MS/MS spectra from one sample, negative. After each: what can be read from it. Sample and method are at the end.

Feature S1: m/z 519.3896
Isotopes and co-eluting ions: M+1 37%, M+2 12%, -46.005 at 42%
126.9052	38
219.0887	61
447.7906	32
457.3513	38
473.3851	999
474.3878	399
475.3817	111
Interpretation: Composition C28H55O8-; not identified further. This scan alone may not settle the call. (p = 0.96). tR 10.2 min.
Annotated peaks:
473.3851: C27H53O6- loss of CH2O2

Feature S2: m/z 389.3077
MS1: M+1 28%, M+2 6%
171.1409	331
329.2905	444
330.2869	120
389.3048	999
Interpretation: Composition C25H41O3-; not identified further. This scan alone may not settle the call. tR 10.3 min.

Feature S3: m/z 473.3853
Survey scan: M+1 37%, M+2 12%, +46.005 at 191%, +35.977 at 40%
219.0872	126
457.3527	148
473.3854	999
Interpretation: Best ion formula, uncertain: C27H53O6-. This scan alone may not settle the call. (p = 0.82). tR 10.3 min.
Annotated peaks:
219.0872: C9H15O6-
457.3527: C26H49O6- loss of CH4
473.3854: C27H53O6- precursor

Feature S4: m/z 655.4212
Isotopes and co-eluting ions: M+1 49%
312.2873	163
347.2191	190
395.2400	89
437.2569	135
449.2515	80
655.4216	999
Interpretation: Composition C39H59O8-; not identified further. This scan alone may not settle the call. tR 10.3 min.

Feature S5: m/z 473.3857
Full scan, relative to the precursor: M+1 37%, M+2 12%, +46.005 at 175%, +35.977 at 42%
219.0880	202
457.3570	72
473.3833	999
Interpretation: Best ion formula, uncertain: C27H53O6-. This scan alone may not settle the call. (p = 0.82). tR 10.3 min.
Annotated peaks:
219.0880: C9H15O6-
473.3833: C27H53O6- precursor

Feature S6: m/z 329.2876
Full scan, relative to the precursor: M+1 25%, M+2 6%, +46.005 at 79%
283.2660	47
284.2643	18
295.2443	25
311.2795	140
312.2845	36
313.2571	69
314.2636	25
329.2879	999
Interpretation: Best ion formula, uncertain: C20H41OS-. This scan alone may not settle the call. tR 10.4 min.

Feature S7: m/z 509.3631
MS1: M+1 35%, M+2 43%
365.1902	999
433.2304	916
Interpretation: Best ion formula, uncertain: C27H54ClO6-. This ion alone may not settle the call. Some main peaks are unassigned, so the spectrum may be mixed. tR 10.4 min.

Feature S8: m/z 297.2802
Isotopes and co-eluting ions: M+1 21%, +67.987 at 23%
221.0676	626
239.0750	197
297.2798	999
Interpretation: C19H37O2-; most likely C19H38O2 as [M-H]-. No structure assigned. tR 10.4 min.

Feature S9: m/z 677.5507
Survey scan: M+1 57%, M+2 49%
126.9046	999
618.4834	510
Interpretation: Likely inorganic or metal-containing ion. This scan alone may not settle the call. (p = 0.78). tR 10.4 min.

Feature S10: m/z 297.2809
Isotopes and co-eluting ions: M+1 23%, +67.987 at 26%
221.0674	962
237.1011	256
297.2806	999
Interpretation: Best ion formula, uncertain: C19H37O2-. This scan alone may not settle the call. Some main peaks are unassigned, so the spectrum may be mixed. tR 10.5 min.

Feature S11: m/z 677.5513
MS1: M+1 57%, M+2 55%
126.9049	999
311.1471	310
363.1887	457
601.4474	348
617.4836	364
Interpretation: Likely inorganic or metal-containing ion. This scan alone may not settle the call. (p = 0.78). tR 10.5 min.

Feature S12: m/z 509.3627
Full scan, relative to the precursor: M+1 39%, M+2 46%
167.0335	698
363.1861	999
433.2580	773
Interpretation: Best ion formula, uncertain: C33H49O4-. This scan alone may not settle the call. Some main peaks are unassigned, so the spectrum may be mixed. tR 10.5 min.

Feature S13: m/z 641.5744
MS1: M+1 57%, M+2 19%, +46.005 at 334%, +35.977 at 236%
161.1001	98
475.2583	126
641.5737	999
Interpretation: Best ion formula, uncertain: C39H77O6-. This scan alone may not settle the call. tR 10.5 min.

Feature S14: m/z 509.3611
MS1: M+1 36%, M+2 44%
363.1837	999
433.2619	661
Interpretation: Best ion formula, uncertain: C27H54ClO6-. This ion alone may not settle the call. Some main peaks are unassigned, so the spectrum may be mixed. tR 10.6 min.

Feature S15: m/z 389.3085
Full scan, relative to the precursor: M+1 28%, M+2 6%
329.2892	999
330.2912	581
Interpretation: Composition C25H41O3-; not identified further. This scan alone may not settle the call. Some main peaks are unassigned, so the spectrum may be mixed. tR 10.6 min.

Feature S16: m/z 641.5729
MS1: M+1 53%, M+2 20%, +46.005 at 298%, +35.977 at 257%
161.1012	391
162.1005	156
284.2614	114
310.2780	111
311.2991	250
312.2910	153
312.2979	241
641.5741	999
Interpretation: Best ion formula, uncertain: C39H77O6-. This scan alone may not settle the call. Some main peaks are unassigned, so the spectrum may be mixed. tR 10.6 min.

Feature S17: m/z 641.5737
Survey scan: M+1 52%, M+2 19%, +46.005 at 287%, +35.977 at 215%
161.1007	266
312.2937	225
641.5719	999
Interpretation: Best ion formula, uncertain: C39H77O6-. This scan alone may not settle the call. tR 10.6 min.

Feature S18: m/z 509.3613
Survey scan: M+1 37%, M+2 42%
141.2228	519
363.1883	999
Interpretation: Best ion formula, uncertain: C27H54ClO6-. This ion alone may not settle the call. Some main peaks are unassigned, so the spectrum may be mixed. tR 10.7 min.

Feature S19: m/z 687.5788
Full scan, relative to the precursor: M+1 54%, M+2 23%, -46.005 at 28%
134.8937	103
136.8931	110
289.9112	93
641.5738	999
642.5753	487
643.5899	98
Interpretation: Likely inorganic or metal-containing ion. (p = 0.80). tR 10.7 min.

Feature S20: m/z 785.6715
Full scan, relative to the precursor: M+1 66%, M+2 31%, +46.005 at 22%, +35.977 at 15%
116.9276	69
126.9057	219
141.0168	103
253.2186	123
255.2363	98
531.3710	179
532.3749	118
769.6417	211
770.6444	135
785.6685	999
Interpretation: Best ion formula, uncertain: C50H89O6-. tR 10.7 min.

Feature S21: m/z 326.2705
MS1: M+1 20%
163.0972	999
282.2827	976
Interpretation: Composition C19H36NO3-; not identified further. This scan alone may not settle the call. Some main peaks are unassigned, so the spectrum may be mixed. tR 10.7 min.

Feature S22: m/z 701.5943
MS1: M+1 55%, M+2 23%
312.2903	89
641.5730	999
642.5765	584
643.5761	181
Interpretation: Best ion formula, uncertain: C41H81O8-. This ion alone may not settle the call. (p = 0.53). tR 10.8 min.
Annotated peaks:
641.5730: C39H77O6- loss of C2H4O2

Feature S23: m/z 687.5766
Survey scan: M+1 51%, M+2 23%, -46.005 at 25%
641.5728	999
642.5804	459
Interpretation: Likely inorganic or metal-containing ion. (p = 0.80). tR 10.8 min.

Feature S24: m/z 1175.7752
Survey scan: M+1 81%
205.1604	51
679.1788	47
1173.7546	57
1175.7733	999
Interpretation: Best ion formula, uncertain: C66H112O15P-. tR 10.8 min.

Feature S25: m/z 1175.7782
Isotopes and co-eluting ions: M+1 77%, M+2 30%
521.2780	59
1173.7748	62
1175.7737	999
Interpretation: Composition C73H107O12-; not identified further. This scan alone may not settle the call. tR 10.8 min.

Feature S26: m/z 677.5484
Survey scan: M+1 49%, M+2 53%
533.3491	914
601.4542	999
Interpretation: Likely inorganic or metal-containing ion. This scan alone may not settle the call. (p = 0.78). tR 10.9 min.

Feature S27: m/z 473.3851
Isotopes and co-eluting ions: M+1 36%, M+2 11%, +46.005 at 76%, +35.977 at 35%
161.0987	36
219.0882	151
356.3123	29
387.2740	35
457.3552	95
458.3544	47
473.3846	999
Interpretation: Best ion formula, uncertain: C27H53O6-. This ion alone may not settle the call. (p = 0.64). tR 10.9 min.
Annotated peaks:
219.0882: C9H15O6-
387.2740: C21H39O6- loss of C6H14
457.3552: C26H49O6- loss of CH4
473.3846: C27H53O6- precursor

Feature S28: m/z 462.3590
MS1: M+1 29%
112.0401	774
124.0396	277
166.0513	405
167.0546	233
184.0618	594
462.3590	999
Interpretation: Best ion formula, uncertain: C28H48NO4-. (p = 0.57). tR 10.9 min.
Annotated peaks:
112.0401: C5H6NO2-
124.0396: C6H6NO2-
166.0513: C8H8NO3-
184.0618: C8H10NO4-
462.3590: C28H48NO4- precursor

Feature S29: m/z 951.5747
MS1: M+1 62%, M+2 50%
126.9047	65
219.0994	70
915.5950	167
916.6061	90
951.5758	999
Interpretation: Best ion formula, uncertain: C56H84ClO10-. This ion alone may not settle the call. tR 11.0 min.

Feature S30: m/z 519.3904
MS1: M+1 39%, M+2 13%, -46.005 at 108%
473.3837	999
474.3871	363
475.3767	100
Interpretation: Best ion formula, uncertain: C28H55O8-. (p = 0.72). tR 11.0 min.
Annotated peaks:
473.3837: C27H53O6- loss of CH2O2

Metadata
Organism: Asparagopsis taxiformis
Instrument: Bruker timsTOF
Sample: sampling year: 2022; extract: crude extract; material: gametophyte thalli; time: Fall; sample source: sample; temp: 26
Project: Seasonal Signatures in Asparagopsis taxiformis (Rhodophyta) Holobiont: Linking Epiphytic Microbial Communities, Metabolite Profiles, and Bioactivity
